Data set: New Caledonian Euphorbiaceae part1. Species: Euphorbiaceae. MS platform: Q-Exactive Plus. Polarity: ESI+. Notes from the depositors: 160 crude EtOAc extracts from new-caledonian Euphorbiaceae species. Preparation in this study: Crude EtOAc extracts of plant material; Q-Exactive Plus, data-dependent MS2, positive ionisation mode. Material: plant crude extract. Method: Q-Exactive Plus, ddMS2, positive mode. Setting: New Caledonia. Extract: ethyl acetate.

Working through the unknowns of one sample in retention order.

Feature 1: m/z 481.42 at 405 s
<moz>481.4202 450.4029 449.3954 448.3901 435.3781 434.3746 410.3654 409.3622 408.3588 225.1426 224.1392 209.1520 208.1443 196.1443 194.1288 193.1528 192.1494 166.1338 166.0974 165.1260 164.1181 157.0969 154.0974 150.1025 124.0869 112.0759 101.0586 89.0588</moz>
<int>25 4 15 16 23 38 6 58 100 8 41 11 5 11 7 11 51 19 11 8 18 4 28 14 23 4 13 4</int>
Low-mass fragments fit 166.1338 C9H16N3+, 166.0974 C8H12N3O+, 164.1181 C9H14N3+, 154.0974 C7H12N3O+, 150.1025 C8H12N3+, 124.0869 C6H10N3+.

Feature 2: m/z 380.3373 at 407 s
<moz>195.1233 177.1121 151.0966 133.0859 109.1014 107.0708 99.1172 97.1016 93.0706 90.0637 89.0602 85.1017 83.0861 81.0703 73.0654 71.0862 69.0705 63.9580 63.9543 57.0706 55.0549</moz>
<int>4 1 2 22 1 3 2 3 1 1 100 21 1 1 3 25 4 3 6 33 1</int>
Low-mass fragments fit 89.0602 C4H9O2+, 85.1017 C6H13+, 71.0862 C5H11+, 57.0706 C4H9+.

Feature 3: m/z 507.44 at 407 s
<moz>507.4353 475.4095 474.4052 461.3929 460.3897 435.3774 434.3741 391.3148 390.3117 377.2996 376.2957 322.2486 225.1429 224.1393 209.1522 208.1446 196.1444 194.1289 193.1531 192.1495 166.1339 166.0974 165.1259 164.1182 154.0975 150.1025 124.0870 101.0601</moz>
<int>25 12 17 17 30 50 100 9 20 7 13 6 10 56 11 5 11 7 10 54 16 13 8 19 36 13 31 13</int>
Low-mass fragments fit 166.1339 C9H16N3+, 166.0974 C8H12N3O+, 164.1182 C9H14N3+, 154.0975 C7H12N3O+, 150.1025 C8H12N3+, 124.0870 C6H10N3+, 101.0601 C5H9O2+.

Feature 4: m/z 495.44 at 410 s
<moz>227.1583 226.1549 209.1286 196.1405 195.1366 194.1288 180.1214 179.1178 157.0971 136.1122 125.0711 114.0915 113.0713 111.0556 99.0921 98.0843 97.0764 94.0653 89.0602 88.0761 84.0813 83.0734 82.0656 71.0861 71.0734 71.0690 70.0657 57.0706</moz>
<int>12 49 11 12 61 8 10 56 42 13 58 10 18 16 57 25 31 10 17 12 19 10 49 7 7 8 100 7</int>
Low-mass fragments fit 136.1122 C9H14N+, 125.0711 C6H9N2O+, 114.0915 C6H12NO+, 113.0713 C5H9N2O+, 111.0556 C5H7N2O+, 99.0921 C5H11N2+, 97.0764 C5H9N2+, 94.0653 C6H8N+, 89.0602 C4H9O2+, 88.0761 C4H10NO+, 84.0813 C5H10N+, 82.0656 C5H8N+, 71.0861 C5H11+, 70.0657 C4H8N+, 57.0706 C4H9+.

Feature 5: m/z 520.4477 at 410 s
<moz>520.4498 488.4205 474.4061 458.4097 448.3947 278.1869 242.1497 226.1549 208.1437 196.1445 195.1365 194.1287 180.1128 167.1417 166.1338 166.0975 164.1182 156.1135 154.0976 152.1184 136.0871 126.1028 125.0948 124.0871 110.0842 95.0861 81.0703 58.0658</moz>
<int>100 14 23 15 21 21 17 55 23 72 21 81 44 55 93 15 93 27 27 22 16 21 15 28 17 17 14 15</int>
Low-mass fragments fit 166.1338 C9H16N3+, 166.0975 C8H12N3O+, 164.1182 C9H14N3+, 156.1135 C7H14N3O+, 154.0976 C7H12N3O+, 152.1184 C8H14N3+, 136.0871 C7H10N3+, 126.1028 C6H12N3+, 124.0871 C6H10N3+, 95.0861 C7H11+, 81.0703 C6H9+, 58.0658 C3H8N+.

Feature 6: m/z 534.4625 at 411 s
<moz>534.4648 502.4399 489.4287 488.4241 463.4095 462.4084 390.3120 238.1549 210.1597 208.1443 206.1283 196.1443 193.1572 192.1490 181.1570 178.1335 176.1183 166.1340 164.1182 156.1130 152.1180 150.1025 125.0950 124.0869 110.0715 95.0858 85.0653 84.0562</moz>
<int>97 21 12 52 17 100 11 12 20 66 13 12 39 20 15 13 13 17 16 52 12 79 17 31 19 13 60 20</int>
Low-mass fragments fit 166.1340 C9H16N3+, 164.1182 C9H14N3+, 156.1130 C7H14N3O+, 152.1180 C8H14N3+, 150.1025 C8H12N3+, 124.0869 C6H10N3+, 110.0715 C5H8N3+, 95.0858 C7H11+, 85.0653 C5H9O+.

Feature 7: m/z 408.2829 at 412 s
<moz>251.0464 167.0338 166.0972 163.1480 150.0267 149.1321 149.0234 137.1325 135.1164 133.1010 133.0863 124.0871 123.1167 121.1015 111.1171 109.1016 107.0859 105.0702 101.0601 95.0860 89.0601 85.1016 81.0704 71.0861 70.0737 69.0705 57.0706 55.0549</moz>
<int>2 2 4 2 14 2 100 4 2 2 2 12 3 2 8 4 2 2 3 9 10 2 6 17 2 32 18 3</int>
Low-mass fragments fit 124.0871 C6H10N3+, 111.1171 C8H15+, 95.0860 C7H11+, 89.0601 C4H9O2+, 81.0704 C6H9+, 71.0861 C5H11+, 69.0705 C5H9+, 57.0706 C4H9+.

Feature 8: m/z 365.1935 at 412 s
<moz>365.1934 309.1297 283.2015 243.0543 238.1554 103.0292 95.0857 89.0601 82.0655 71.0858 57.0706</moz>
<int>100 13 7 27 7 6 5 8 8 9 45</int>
Low-mass fragments fit 95.0857 C7H11+, 89.0601 C4H9O2+, 82.0655 C5H8N+, 71.0858 C5H11+, 57.0706 C4H9+.

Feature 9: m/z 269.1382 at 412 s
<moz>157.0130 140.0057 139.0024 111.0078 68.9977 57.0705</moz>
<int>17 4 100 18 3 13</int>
Low-mass fragments fit 111.0078 C5H3O3+, 57.0705 C4H9+.

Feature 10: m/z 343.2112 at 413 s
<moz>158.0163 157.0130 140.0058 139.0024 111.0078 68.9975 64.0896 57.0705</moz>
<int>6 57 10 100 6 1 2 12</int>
Low-mass fragments fit 111.0078 C5H3O3+, 57.0705 C4H9+.

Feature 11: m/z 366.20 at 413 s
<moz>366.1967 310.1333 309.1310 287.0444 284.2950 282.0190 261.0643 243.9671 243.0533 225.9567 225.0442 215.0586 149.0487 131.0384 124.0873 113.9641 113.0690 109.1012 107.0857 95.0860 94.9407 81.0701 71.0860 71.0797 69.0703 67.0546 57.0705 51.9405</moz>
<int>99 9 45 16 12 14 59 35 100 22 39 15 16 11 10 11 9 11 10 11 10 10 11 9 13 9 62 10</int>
Low-mass fragments fit 109.1012 C8H13+, 107.0857 C8H11+, 95.0860 C7H11+, 81.0701 C6H9+, 71.0860 C5H11+, 69.0703 C5H9+, 67.0546 C5H7+, 57.0705 C4H9+.

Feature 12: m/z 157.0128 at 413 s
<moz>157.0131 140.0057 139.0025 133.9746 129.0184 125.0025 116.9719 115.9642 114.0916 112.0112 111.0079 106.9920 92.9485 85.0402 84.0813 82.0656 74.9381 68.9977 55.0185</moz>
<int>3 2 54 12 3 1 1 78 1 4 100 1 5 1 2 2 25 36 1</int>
Low-mass fragments fit 111.0079 C5H3O3+.

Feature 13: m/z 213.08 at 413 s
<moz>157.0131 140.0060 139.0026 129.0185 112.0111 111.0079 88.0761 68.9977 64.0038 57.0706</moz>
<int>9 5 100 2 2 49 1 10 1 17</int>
Low-mass fragments fit 57.0706 C4H9+.

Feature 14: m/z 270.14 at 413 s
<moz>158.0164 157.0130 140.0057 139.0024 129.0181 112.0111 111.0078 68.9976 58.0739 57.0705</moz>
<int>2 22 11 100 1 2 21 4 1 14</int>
Tentative composition C14H21O5+. What was isolated is the M+1 isotope of that ion. (p = 0.58)

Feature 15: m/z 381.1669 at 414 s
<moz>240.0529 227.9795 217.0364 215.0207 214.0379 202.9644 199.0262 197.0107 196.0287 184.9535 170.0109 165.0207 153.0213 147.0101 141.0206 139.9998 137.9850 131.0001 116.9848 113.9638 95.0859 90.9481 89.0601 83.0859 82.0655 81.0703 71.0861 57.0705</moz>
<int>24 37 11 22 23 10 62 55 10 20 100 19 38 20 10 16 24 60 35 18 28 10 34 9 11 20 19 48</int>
Low-mass fragments fit 95.0859 C7H11+, 89.0601 C4H9O2+, 83.0859 C6H11+, 82.0655 C5H8N+, 81.0703 C6H9+, 71.0861 C5H11+, 57.0705 C4H9+.

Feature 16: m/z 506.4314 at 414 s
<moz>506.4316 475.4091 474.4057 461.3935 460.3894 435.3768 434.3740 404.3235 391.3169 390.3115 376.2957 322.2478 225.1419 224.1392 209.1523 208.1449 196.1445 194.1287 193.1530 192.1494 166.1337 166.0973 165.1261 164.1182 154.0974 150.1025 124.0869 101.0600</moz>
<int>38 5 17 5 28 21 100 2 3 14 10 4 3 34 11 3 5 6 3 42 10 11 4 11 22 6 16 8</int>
Low-mass fragments fit 166.1337 C9H16N3+, 166.0973 C8H12N3O+, 164.1182 C9H14N3+, 154.0974 C7H12N3O+, 150.1025 C8H12N3+, 124.0869 C6H10N3+, 101.0600 C5H9O2+.

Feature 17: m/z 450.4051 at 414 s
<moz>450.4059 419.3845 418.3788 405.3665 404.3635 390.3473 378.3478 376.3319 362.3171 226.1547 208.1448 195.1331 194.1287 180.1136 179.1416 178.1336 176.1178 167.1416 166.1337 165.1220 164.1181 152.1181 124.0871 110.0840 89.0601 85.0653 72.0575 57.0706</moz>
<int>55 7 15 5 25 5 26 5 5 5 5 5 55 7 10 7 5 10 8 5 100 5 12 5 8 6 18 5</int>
Low-mass fragments fit 166.1337 C9H16N3+, 164.1181 C9H14N3+, 152.1181 C8H14N3+, 124.0871 C6H10N3+, 89.0601 C4H9O2+, 85.0653 C5H9O+, 57.0706 C4H9+.

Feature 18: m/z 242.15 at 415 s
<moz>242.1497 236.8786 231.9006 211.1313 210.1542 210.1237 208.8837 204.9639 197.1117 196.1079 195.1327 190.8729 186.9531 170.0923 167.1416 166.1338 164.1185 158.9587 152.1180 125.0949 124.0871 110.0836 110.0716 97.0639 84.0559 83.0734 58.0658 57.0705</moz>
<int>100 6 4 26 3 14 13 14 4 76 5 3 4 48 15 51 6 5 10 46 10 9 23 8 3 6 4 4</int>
Low-mass fragments fit 170.0923 C7H12N3O2+, 166.1338 C9H16N3+, 164.1185 C9H14N3+, 152.1180 C8H14N3+, 124.0871 C6H10N3+, 58.0658 C3H8N+.

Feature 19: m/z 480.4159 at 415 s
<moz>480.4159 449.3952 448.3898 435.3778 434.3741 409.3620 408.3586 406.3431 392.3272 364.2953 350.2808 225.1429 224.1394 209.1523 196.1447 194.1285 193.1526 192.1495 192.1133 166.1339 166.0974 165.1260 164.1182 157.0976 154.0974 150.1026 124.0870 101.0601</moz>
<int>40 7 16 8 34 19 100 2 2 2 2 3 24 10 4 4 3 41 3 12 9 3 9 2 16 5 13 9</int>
Low-mass fragments fit 166.1339 C9H16N3+, 166.0974 C8H12N3O+, 164.1182 C9H14N3+, 154.0974 C7H12N3O+, 150.1026 C8H12N3+, 124.0870 C6H10N3+, 101.0601 C5H9O2+.
